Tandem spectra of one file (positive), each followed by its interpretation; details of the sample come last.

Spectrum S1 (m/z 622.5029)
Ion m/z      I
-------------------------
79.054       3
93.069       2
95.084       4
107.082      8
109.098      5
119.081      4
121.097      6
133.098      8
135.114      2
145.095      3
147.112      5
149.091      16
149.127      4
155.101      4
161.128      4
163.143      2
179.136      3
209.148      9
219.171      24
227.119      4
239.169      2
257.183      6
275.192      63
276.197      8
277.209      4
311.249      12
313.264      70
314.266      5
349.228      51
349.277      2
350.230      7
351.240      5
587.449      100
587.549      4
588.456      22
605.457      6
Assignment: Best ion formula, uncertain: C37H68NO6+. tR 16.9 min.

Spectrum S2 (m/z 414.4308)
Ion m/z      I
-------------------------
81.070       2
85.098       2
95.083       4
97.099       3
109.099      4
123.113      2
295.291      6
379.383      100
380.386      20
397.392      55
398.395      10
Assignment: Likely formula C26H52O2 ([M+NH4]+, ion C26H56NO2+). tR 16.9 min.

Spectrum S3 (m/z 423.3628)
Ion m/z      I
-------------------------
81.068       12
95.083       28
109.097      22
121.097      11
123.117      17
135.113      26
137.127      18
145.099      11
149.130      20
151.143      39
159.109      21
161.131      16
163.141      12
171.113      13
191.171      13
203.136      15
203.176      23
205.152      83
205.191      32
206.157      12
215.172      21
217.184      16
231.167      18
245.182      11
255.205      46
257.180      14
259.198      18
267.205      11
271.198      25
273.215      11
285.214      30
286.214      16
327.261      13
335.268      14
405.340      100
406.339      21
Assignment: Best ion formula, uncertain: C30H47O+. A better scan would help confirm this. tR 16.9 min.

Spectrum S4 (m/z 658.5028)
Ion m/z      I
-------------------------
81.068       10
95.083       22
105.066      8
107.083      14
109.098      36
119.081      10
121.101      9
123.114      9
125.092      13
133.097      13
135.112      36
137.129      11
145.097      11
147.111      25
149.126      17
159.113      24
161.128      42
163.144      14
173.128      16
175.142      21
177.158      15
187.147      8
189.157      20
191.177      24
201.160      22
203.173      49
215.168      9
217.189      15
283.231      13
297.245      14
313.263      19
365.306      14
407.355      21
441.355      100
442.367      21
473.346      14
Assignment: The ion is C40H68NO6+. A better scan would help confirm this. Some main peaks are unassigned, so the spectrum may be mixed. tR 16.9 min.

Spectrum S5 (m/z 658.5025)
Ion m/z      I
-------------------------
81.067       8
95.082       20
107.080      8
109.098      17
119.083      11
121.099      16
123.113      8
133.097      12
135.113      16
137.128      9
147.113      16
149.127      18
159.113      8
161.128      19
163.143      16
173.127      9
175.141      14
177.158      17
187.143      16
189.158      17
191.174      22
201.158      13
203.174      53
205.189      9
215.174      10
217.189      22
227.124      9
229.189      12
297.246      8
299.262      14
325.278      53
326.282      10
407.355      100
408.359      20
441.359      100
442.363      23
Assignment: The ion is C40H68NO6+. A better scan would help confirm this. Some main peaks are unassigned, so the spectrum may be mixed. tR 17.0 min.

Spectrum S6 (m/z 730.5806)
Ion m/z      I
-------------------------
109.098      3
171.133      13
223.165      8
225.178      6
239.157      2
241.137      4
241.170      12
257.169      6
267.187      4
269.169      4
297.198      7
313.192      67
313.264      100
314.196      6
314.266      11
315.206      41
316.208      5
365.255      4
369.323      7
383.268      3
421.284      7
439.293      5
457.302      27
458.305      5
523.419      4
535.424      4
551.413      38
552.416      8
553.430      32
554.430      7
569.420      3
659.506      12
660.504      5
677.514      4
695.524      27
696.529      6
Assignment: The ion is C41H80NO9+. A better scan would help confirm this. Estimated probability 0.92. tR 17.0 min.

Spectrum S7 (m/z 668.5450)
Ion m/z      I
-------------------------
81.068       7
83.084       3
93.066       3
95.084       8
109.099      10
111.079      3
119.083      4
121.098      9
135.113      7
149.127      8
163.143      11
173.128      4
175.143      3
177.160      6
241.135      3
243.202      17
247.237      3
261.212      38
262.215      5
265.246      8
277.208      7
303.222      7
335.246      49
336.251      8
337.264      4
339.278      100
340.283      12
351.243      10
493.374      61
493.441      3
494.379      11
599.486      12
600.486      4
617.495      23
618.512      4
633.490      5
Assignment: Best ion formula, uncertain: C39H74NO7+. A better scan would help confirm this. Estimated probability 0.88. tR 17.1 min.

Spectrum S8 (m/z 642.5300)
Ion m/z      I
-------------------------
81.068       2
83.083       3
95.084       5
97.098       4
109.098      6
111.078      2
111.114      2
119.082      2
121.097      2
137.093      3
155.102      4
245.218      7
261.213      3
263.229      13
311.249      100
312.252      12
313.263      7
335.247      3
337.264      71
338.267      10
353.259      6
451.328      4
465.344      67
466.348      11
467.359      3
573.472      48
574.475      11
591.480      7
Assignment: Best ion formula, uncertain: C37H72NO7+. A better scan would help confirm this. Some main peaks are unassigned, so the spectrum may be mixed. tR 17.1 min.

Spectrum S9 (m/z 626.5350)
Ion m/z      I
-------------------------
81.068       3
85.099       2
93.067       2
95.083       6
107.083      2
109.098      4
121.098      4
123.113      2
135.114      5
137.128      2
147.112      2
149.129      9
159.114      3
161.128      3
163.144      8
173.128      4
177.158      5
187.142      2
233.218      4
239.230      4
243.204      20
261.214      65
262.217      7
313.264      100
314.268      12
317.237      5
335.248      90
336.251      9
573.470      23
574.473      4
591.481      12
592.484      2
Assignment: Best ion formula, uncertain: C37H72NO6+. A better scan would help confirm this. Some main peaks are unassigned, so the spectrum may be mixed. tR 17.1 min.

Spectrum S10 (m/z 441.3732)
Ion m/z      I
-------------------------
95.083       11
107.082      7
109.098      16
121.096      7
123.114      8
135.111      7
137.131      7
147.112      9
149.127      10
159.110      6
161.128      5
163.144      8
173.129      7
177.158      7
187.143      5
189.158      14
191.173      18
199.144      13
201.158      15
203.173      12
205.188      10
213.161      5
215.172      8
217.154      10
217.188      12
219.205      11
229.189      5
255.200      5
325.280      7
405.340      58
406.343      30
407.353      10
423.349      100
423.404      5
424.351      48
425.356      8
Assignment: Best ion formula, uncertain: C30H49O2+. Some main peaks are unassigned, so the spectrum may be mixed. tR 17.1 min.

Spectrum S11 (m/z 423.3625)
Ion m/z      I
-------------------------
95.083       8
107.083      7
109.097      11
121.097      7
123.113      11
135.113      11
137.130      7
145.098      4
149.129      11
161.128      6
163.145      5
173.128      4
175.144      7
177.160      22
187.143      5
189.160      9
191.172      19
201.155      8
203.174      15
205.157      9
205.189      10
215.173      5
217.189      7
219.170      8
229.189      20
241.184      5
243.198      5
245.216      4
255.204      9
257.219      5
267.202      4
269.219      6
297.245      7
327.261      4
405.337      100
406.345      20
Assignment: Best ion formula, uncertain: C30H47O+. A better scan would help confirm this. tR 17.1 min.

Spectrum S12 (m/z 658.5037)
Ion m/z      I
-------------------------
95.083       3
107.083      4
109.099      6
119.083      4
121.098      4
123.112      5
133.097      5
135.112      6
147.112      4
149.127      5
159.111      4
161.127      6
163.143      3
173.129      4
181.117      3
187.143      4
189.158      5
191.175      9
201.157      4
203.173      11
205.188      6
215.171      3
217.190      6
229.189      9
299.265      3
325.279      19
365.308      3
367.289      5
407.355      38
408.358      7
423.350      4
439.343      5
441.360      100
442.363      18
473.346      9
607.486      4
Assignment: The ion is C40H68NO6+. A better scan would help confirm this. Estimated probability 0.95. tR 17.2 min.

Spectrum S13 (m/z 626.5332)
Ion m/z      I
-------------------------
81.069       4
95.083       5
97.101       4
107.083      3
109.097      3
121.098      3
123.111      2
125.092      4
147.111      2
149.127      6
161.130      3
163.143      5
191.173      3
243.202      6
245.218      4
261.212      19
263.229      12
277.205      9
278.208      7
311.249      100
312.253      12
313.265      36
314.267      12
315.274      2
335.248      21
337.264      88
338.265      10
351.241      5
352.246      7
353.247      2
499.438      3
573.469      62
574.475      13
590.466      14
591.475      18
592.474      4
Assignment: Best ion formula, uncertain: C37H72NO6+. A better scan would help confirm this. Some main peaks are unassigned, so the spectrum may be mixed. tR 17.2 min.

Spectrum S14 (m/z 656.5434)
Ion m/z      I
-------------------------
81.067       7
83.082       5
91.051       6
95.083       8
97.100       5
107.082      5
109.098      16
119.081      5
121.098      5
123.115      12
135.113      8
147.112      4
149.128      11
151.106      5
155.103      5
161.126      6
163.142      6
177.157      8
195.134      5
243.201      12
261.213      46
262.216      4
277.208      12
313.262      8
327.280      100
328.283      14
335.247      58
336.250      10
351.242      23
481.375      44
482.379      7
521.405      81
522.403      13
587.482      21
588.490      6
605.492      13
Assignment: The ion is C38H74NO7+. A better scan would help confirm this. Estimated probability 0.91. tR 17.2 min.

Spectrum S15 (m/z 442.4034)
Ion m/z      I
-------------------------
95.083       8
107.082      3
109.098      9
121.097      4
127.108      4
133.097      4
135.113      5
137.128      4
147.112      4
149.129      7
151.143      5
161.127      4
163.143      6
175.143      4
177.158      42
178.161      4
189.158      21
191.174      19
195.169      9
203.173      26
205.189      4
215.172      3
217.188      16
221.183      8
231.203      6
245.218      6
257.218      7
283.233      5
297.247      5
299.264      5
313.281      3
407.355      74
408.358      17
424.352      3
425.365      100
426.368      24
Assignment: Best ion formula, uncertain: C30H52NO+. tR 17.2 min.

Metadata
Organism or sample type: Euphorbia cyparissias
MS platform: Maxis II q-TOF
Preparation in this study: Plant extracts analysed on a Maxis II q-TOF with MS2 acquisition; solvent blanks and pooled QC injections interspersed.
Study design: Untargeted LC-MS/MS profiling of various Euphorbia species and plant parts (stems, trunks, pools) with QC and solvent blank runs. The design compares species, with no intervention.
Title: Various plant parts
Keywords: Euphorbia, LC-MS
